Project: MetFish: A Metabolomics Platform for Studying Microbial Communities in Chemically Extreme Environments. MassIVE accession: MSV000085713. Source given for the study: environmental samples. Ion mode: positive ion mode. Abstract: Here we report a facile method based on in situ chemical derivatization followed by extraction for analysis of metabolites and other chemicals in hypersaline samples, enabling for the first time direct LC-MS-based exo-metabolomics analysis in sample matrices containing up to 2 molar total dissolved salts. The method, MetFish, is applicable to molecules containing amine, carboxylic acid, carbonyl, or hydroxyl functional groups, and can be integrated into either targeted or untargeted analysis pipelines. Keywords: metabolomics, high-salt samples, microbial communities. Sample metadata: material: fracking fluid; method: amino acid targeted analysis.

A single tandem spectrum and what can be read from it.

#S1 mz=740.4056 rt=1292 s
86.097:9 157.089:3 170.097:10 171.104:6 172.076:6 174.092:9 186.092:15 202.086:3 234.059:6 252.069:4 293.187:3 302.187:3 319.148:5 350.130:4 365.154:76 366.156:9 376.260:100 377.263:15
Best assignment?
By mass alone: 86.097 C5H12N+. No confident formula. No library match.
